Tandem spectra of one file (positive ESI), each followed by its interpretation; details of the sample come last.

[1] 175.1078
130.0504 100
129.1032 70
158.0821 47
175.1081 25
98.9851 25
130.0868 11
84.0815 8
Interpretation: Fragments with one fitting formula: 130.0504 C5H8NO3+, 129.1032 C6H13N2O+, 84.0815 C5H10N+. Retention 563 s.

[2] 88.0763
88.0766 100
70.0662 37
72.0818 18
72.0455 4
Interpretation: Fragments with one fitting formula: 72.0818 C4H10N+, 72.0455 C3H6NO+, 70.0662 C4H8N+. Retention 565 s.

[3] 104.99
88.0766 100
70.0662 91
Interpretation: Unassigned. Retention 569 s.

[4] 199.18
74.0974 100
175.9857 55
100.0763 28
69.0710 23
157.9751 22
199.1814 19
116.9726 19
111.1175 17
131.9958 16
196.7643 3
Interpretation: Fragments with one fitting formula: 111.1175 C8H15+, 74.0974 C4H12N+, 69.0710 C5H9+. Retention 569 s.

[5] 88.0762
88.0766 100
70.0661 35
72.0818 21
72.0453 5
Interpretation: Fragments with one fitting formula: 72.0818 C4H10N+, 72.0453 C3H6NO+, 70.0661 C4H8N+. Retention 586 s.

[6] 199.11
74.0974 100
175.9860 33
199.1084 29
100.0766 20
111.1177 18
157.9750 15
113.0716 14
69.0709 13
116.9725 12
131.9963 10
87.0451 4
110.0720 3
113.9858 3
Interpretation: Fragments with one fitting formula: 113.0716 C5H9N2O+, 111.1177 C8H15+, 100.0766 C5H10NO+, 74.0974 C4H12N+, 69.0709 C5H9+. Retention 587 s.

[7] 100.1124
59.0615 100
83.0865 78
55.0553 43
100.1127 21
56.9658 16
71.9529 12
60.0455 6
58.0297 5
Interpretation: Fragments with one fitting formula: 83.0865 C6H11+, 55.0553 C4H7+. Retention 596 s.

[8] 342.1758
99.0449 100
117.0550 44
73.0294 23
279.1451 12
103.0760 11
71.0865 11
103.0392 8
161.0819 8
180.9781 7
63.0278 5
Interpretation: Fragments with one fitting formula: 117.0550 C5H9O3+, 103.0392 C4H7O3+, 99.0449 C5H7O2+, 73.0294 C3H5O2+, 71.0865 C5H11+. Retention 617 s.

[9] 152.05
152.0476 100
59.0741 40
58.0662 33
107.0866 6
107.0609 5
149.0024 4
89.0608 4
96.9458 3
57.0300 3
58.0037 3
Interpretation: Fragments with one fitting formula: 89.0608 C4H9O2+, 58.0662 C3H8N+. Retention 619 s.

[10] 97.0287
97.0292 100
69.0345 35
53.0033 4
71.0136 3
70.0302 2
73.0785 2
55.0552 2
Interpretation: Fragments with one fitting formula: 71.0136 C3H3O2+, 69.0345 C4H5O+. Retention 621 s.

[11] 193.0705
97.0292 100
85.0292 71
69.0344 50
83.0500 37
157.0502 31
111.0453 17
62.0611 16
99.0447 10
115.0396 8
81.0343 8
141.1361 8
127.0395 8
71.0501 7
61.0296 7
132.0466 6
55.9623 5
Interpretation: Fragments with one fitting formula: 115.0396 C5H7O3+, 85.0292 C4H5O2+, 83.0500 C5H7O+, 81.0343 C5H5O+, 71.0501 C4H7O+, 69.0344 C4H5O+, 62.0611 C2H8NO+, 61.0296 C2H5O2+. Retention 622 s.

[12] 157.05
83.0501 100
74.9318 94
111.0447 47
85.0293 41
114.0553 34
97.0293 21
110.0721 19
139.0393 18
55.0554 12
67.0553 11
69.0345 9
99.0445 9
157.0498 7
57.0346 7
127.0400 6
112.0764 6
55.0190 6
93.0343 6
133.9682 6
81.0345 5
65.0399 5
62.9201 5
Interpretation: Fragments with one fitting formula: 127.0400 C6H7O3+, 97.0293 C5H5O2+, 93.0343 C6H5O+, 85.0293 C4H5O2+, 83.0501 C5H7O+, 81.0345 C5H5O+, 69.0345 C4H5O+, 67.0553 C5H7+, 65.0399 C5H5+, 57.0346 C3H5O+, 55.0554 C4H7+, 55.0190 C3H3O+. Retention 622 s.

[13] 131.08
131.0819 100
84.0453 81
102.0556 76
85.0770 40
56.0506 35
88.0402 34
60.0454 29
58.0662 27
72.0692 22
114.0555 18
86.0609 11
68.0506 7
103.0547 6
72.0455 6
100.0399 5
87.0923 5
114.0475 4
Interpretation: Not annotated. Retention 624 s.

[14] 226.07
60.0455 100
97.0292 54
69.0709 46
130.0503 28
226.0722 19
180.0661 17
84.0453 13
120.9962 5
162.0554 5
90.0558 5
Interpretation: Fragments with one fitting formula: 130.0503 C5H8NO3+, 97.0292 C5H5O2+, 84.0453 C4H6NO+, 69.0709 C5H9+, 60.0455 C2H6NO+. Retention 625 s.

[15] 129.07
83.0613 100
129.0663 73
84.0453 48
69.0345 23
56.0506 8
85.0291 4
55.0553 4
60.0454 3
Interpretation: No confident match or formula. Retention 628 s.

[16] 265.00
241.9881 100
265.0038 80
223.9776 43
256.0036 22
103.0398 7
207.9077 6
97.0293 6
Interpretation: Not annotated. Retention 629 s.

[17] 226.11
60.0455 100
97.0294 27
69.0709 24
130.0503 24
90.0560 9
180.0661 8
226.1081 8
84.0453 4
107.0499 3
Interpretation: Fragments with one fitting formula: 97.0294 C5H5O2+, 90.0560 C3H8NO2+, 69.0709 C5H9+, 60.0455 C2H6NO+. Retention 630 s.

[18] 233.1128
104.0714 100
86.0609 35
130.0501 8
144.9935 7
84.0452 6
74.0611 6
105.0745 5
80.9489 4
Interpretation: Fragments with one fitting formula: 130.0501 C5H8NO3+, 104.0714 C4H10NO2+, 86.0609 C4H8NO+, 84.0452 C4H6NO+, 74.0611 C3H8NO+. Retention 633 s.

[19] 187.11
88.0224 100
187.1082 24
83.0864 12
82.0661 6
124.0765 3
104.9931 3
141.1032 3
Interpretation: Fragments with one fitting formula: 83.0864 C6H11+, 82.0661 C5H8N+. Retention 644 s.

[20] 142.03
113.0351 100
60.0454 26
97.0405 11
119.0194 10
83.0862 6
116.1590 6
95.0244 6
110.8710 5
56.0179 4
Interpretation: Unknown. Retention 655 s.

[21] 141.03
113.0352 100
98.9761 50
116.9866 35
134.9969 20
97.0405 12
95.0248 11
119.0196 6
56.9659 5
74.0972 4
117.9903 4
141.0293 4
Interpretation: Fragments with one fitting formula: 113.0352 C4H5N2O2+, 97.0405 C4H5N2O+, 95.0248 C4H3N2O+. Retention 659 s.

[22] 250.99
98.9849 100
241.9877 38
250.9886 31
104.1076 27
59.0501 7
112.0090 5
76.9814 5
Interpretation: Reads as inorganic or metal-containing ion. (p = 0.80). Retention 677 s.

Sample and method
Species: Bradyrhizobium
Instrument: Q Exactive
Preparation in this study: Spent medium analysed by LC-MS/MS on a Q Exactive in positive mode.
Material: spent medium
Method: Q Exactive, positive mode, LC-MS/MS
Treatment: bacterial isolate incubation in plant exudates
Strain: URHA0013
Data set: Avena isolates exudates uptake
